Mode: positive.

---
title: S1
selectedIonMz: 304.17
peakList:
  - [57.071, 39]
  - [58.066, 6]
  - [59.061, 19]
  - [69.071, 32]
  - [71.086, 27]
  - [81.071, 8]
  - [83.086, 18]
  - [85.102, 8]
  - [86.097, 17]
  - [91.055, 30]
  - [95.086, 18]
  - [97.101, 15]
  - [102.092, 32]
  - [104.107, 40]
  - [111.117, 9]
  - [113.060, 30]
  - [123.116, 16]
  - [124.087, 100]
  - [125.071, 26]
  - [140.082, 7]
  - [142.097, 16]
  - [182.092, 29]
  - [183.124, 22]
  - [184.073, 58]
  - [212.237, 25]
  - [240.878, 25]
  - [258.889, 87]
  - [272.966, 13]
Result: Low-mass fragments fit 140.082 C6H10N3O+, 125.071 C6H9N2O+, 124.087 C6H10N3+, 113.060 C6H9O2+, 111.117 C8H15+, 104.107 C5H14NO+, 102.092 C5H12NO+, 97.101 C7H13+, 95.086 C7H11+, 91.055 C7H7+, 86.097 C5H12N+, 85.102 C6H13+, 83.086 C6H11+, 81.071 C6H9+, 71.086 C5H11+, 69.071 C5H9+, 58.066 C3H8N+. RT 21.6 min.

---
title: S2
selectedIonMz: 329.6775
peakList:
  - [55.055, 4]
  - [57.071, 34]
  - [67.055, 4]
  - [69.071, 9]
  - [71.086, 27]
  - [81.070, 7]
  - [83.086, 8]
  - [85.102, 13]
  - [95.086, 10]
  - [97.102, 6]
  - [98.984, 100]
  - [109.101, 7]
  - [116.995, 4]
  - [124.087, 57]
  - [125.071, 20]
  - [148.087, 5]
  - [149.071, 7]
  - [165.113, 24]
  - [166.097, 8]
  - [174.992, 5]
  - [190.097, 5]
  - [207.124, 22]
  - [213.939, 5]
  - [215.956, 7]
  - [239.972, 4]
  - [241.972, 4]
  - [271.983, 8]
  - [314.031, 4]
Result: Low-mass fragments fit 125.071 C6H9N2O+, 124.087 C6H10N3+, 109.101 C8H13+, 97.102 C7H13+, 95.086 C7H11+, 85.102 C6H13+, 83.086 C6H11+, 81.070 C6H9+, 71.086 C5H11+, 69.071 C5H9+. RT 21.6 min.

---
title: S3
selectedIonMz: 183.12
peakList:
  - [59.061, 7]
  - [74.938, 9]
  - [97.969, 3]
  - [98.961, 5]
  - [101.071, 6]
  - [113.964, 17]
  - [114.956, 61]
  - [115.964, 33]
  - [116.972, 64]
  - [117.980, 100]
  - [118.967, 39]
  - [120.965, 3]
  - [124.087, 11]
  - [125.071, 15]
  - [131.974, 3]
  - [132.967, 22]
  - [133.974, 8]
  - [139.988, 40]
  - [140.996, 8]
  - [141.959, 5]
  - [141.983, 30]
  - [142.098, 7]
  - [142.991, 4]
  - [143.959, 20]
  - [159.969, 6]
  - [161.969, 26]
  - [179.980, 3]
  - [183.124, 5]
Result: Low-mass fragments fit 101.071 C4H9N2O+. RT 21.5 min.

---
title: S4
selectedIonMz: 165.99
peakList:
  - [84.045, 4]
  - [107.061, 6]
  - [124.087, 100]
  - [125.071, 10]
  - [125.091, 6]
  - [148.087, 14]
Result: No confident match or formula. RT 21.5 min.

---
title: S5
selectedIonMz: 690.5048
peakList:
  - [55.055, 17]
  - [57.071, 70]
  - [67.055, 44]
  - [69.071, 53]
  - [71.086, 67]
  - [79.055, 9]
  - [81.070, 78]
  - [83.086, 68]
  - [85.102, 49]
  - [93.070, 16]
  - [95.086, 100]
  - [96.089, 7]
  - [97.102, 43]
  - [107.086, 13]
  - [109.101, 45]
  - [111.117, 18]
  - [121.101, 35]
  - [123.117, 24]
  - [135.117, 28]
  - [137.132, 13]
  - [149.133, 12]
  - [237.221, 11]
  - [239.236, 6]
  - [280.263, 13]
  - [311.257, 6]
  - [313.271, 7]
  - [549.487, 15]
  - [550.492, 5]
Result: Low-mass fragments fit 149.133 C11H17+, 137.132 C10H17+, 123.117 C9H15+, 121.101 C9H13+, 111.117 C8H15+, 109.101 C8H13+, 107.086 C8H11+, 97.102 C7H13+, 95.086 C7H11+, 93.070 C7H9+, 85.102 C6H13+, 83.086 C6H11+, 81.070 C6H9+, 79.055 C6H7+, 71.086 C5H11+, 69.071 C5H9+, 67.055 C5H7+. RT 21.5 min.

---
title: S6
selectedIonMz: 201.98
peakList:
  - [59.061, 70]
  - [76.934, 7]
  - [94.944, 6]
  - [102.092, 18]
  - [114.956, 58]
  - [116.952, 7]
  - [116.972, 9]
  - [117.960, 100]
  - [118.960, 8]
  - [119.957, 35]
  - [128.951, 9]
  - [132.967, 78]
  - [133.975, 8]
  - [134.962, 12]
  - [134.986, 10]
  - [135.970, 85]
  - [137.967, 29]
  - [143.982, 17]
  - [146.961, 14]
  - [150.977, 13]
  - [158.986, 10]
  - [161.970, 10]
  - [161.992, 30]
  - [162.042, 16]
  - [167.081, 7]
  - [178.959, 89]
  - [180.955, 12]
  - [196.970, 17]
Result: Reads as inorganic or metal-containing ion. Estimated probability 0.80. RT 21.6 min.

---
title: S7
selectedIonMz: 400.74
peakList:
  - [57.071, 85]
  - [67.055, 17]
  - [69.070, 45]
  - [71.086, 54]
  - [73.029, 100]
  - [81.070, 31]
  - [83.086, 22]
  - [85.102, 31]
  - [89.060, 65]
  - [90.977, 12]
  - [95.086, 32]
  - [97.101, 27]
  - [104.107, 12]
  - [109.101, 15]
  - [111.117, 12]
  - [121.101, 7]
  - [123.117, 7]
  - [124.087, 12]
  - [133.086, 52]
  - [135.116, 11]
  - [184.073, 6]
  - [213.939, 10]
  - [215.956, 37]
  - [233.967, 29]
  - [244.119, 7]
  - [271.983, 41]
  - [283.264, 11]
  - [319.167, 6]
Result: Low-mass fragments fit 124.087 C6H10N3+, 123.117 C9H15+, 111.117 C8H15+, 109.101 C8H13+, 104.107 C5H14NO+, 97.101 C7H13+, 95.086 C7H11+, 89.060 C4H9O2+, 85.102 C6H13+, 83.086 C6H11+, 81.070 C6H9+, 73.029 C3H5O2+, 71.086 C5H11+, 69.070 C5H9+, 67.055 C5H7+. RT 21.6 min.

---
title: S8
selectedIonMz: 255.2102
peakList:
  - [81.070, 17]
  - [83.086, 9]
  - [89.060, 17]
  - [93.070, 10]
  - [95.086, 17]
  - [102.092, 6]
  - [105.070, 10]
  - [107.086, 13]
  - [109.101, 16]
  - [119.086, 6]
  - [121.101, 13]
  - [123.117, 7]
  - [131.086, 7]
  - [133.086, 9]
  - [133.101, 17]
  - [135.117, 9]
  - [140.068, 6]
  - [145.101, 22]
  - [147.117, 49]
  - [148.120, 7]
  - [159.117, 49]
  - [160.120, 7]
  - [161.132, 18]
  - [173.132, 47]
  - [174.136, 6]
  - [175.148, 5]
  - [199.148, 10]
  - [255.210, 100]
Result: Low-mass fragments fit 135.117 C10H15+, 133.101 C10H13+, 131.086 C10H11+, 123.117 C9H15+, 121.101 C9H13+, 119.086 C9H11+, 109.101 C8H13+, 107.086 C8H11+, 105.070 C8H9+, 95.086 C7H11+, 93.070 C7H9+, 83.086 C6H11+, 81.070 C6H9+. RT 21.5 min.

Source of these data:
Species: Nostoc punctiforme
Mass spectrometer: Q Exactive
Preparation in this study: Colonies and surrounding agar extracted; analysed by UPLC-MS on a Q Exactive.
This injection: genotype: pks2 knockout; medium: BG11 agar (with nitrogen); strain: ATCC 29133 (PCC 73102); extract: colony and surrounding agar
Data set: Nostoc punctiforme ATCC 29133
